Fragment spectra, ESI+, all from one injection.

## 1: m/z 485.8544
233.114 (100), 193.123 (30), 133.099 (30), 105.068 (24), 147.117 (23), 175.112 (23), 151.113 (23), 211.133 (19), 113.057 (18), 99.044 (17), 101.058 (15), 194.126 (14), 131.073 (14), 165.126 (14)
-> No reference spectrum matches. Formula: undetermined. Low-mass fragments fit 151.113 C10H15O+, 147.117 C11H15+. Retention time: 494 s.

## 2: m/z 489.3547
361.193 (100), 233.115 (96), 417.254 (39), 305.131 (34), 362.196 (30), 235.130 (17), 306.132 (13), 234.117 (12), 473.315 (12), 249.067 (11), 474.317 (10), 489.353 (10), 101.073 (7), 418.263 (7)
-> Tentative composition C28H50NaO5+. Some main peaks are unassigned, so the spectrum may be mixed. Retention time: 497 s.

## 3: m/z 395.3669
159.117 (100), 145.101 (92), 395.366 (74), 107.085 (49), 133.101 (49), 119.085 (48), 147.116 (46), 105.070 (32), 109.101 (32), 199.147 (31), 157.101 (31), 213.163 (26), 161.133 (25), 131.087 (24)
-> Tentative composition C29H47+. Class: Steroids and steroid derivatives. Estimated probability 0.88. Retention time: 500 s.
Structure candidates, most likely first: 19% Ikshusterol, CCC(CCC(C)C1CCC2C3C(O)C=C4CC(O)CCC4(C)C3CCC12C)C(C)C as [M+H-2H2O]+ | 4% Stigmast-4-ene-3,6-diol, CCC(CCC(C)C1CCC2C3CC(O)C4=CC(O)CCC4(C)C3CCC12C)C(C)C as [M+H-2H2O]+ | 4% CCC(CCC(C)C1CCC2C3C=CC4=CC=CCC4(C)C3CCC12C)C(C)C as [M+H]+ | 73% other

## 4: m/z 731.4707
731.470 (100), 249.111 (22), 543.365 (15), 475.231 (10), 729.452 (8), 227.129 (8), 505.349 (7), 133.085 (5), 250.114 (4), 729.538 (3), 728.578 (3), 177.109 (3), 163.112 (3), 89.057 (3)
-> Tentative composition C42H67O10+. The call may need more than this one scan. Estimated probability 0.50. Retention time: 501 s.

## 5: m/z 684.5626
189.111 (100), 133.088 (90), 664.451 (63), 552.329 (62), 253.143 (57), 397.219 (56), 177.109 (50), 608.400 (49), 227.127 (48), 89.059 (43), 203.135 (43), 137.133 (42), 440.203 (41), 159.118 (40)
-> Fragments: 253.143 C14H21O4+, 227.127 C12H19O4+, 137.133 C10H17+. Tentative composition C36H78NO10+. Some main peaks are unassigned, so the spectrum may be mixed. Retention time: 502 s.

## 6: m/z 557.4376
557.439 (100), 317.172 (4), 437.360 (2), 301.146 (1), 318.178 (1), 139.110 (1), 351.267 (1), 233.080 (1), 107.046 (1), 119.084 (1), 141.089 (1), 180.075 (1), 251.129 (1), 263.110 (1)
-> Tentative composition C30H62NaO7+. Another ion of the same compound would help confirm this. Retention time: 506 s.

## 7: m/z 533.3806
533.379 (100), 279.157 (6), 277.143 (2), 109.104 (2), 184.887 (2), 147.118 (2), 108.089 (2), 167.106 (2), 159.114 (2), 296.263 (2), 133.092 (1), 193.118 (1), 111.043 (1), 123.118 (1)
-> Tentative composition C30H54NaO6+. Another ion of the same compound would help confirm this. Retention time: 507 s.

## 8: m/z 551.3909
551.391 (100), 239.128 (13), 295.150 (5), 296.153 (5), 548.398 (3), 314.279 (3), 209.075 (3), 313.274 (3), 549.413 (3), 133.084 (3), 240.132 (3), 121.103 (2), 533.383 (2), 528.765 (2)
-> Tentative composition C30H56NaO7+. Another ion of the same compound would help confirm this. Retention time: 508 s.

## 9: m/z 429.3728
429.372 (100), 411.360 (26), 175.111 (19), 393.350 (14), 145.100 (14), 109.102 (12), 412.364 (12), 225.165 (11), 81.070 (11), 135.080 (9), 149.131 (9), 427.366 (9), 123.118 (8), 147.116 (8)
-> [M+H]+ of C29H48O2; a weak lead is CCC(CCC(C)C1CCC2C3C(=O)C=C4CC(O)CCC4(C)C3CCC12C)C(C)C or something close to it. Class: Steroids and steroid derivatives. Estimated probability 0.51. Retention time: 508 s.
Structure candidates for C29H48O2 [M+H]+, most likely first: 35% CCC(CCC(C)C1CCC2C3C(=O)C=C4CC(O)CCC4(C)C3CCC12C)C(C)C | 7% CCC(CCC(C)C1CCC2C3C(C=O)=C4CC(O)CCC4(C)C3CCC12C)C(C)C | 5% Stigmastane-3,6-dione, CCC(CCC(C)C1CCC2C3CC(=O)C4CC(=O)CCC4(C)C3CCC12C)C(C)C | 53% other

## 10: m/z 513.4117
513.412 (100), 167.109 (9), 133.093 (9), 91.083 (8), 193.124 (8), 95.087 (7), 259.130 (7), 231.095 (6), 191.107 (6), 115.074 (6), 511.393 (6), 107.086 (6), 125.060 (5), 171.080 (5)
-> Tentative composition C28H58NaO6+. Another ion of the same compound would help confirm this. Retention time: 509 s.

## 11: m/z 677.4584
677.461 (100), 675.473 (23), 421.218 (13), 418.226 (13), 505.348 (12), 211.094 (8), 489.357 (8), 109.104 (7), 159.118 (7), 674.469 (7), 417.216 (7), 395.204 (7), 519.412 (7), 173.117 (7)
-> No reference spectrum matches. Formula: undetermined. Retention time: 509 s.

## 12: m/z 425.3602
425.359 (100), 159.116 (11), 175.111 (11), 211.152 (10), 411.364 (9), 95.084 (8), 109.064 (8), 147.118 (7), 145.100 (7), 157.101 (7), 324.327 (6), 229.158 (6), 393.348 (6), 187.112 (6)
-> Tentative composition C24H50NaO4+. Another ion of the same compound would help confirm this. Retention time: 510 s.

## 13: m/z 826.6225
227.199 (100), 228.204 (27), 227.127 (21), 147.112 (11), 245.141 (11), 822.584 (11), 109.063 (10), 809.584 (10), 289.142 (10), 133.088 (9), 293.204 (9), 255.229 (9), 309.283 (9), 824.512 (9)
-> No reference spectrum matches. Formula: undetermined. Low-mass fragments fit 147.112 C6H15N2O2+. Retention time: 516 s.

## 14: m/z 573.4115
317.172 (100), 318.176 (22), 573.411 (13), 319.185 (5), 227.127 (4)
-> Ion C33H58NaO6+, likely [M+Na]+ of C33H58O6; structure open. Estimated probability 0.90. Retention time: 516 s.

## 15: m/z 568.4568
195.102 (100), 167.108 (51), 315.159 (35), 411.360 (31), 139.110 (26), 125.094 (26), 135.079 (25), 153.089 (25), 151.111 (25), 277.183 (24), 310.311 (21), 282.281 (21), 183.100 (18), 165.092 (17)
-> Tentative composition C33H62NO6+. This scan alone may not settle the call. Retention time: 517 s.

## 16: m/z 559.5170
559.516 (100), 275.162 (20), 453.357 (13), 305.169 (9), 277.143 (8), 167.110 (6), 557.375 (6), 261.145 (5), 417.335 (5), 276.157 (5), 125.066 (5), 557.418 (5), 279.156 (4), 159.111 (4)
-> Composition C34H68N2NaO2+; not identified further. Another ion of the same compound would help confirm this. Retention time: 520 s.

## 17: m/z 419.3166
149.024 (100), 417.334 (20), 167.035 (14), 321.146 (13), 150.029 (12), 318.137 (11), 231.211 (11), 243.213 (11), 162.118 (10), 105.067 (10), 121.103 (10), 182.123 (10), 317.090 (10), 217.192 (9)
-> Ion C26H43O4+, likely [M+H]+ of C26H42O4; structure open. Class: Benzene and substituted derivatives. Estimated probability 0.81. Retention time: 520 s.

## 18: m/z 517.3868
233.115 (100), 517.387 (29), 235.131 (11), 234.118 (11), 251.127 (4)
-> Main product ions: 235.131 C12H20NaO3+, 233.115 C12H18NaO3+. Ion C30H54NaO5+, likely [M+Na]+ of C30H54O5; structure open. Estimated probability 0.88. Retention time: 521 s.

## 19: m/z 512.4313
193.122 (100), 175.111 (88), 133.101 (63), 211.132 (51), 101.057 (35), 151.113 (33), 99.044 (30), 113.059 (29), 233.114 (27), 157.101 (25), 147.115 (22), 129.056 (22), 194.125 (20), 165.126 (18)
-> Ion C30H58NO5+, likely [M+NH4]+ of C30H54O5; structure open. Estimated probability 0.74. Retention time: 521 s.

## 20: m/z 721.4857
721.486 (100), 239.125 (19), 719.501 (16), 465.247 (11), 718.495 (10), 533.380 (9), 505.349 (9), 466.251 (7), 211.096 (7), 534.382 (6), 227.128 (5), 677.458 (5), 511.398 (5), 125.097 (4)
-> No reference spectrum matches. Formula: undetermined. Low-mass fragments fit 125.097 C8H13O+. Retention time: 526 s.

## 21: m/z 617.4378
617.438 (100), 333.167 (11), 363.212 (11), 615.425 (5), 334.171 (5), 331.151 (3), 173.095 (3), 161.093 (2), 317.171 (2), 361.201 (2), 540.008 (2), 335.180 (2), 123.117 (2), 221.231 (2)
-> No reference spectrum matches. Formula: undetermined. Low-mass fragments fit 123.117 C9H15+. Retention time: 527 s.

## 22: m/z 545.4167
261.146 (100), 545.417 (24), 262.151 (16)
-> Ion C32H58NaO5+, likely [M+Na]+ of C32H58O5; structure open. Estimated probability 0.85. Retention time: 527 s.
Structure candidates for C32H58O5 [M+Na]+, most likely first: 4% CCCCCCCCCCCCCCCCCC(=O)OC1CCC(C)C23OC(C)C(CC(O)C12C)C3O (in silico) | 3% CCCCCCCCCCCCCCCCCC(=O)OC1CCC(O)C2CC(=O)OC(C)CCCCC12 (in silico) | 3% CCCCCCCCCCCCCCCCCOC1OC2OC3(C)CCC4C(C)CCC(C1C)C24OO3 (in silico) | 90% other

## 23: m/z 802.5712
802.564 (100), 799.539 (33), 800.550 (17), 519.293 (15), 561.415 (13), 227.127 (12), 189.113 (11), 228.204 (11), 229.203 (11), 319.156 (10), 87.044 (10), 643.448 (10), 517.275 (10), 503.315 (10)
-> Tentative composition C42H82NaO12+. The selected precursor is its M+1 isotope peak. Retention time: 530 s.

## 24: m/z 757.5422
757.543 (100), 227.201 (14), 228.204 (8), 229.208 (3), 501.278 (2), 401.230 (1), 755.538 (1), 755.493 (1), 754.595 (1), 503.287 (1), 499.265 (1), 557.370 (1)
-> Ion C40H78NaO11+, likely [M+Na]+ of C40H78O11; structure open. Another ion of the same compound would help confirm this. Estimated probability 0.85. Retention time: 530 s.

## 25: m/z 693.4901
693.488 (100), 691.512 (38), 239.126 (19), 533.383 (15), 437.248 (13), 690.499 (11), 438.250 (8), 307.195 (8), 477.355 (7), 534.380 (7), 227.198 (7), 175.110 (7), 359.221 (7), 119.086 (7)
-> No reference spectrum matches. Formula: undetermined. Low-mass fragments fit 119.086 C9H11+. Retention time: 531 s.

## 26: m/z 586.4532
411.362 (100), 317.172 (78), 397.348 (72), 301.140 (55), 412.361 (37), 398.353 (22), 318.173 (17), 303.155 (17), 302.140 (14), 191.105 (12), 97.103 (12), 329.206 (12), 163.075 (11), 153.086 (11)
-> Tentative composition C29H64NO10+. The call may need more than this one scan. Some main peaks are unassigned, so the spectrum may be mixed. Retention time: 532 s.

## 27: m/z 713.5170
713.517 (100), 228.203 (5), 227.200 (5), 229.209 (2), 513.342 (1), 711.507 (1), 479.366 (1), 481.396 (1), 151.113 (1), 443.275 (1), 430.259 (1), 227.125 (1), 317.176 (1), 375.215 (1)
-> Tentative composition C38H74NaO10+. Another ion of the same compound would help confirm this. Retention time: 533 s.

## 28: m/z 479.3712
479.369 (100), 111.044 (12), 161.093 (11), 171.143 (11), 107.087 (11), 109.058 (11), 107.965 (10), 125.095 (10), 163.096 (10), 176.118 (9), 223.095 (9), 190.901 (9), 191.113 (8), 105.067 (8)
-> Tentative composition C27H52NaO5+. Another ion of the same compound would help confirm this. Retention time: 534 s.

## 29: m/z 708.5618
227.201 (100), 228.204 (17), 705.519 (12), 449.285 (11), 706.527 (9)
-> Ion C38H78NO10+, likely [M+NH4]+ of C38H74O10; structure open. Estimated probability 0.75. Retention time: 534 s.
Structure candidates for C38H74O10 [M+NH4]+, most likely first: 10% CCCCCCCCCCCC(=O)OCCOCCOCCOCCOCCOCCOCCOC(=O)CCCCCCCCCCC | 90% other

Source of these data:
Source: Homo sapiens
MS platform: maXis
Study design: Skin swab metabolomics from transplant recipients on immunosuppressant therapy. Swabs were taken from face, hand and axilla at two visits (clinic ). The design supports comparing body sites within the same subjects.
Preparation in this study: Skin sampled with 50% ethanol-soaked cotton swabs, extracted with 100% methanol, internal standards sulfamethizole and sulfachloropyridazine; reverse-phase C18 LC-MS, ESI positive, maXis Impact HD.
Sample: treatment: immunosuppressant therapy after organ transplant; clinical group: transplant recipients, chronic illness; extract: methanol 100%; material: hand skin swab; time: clinic visit; method: reverse phase C18, ESI positive, maXis Impact HD; side: Right
Data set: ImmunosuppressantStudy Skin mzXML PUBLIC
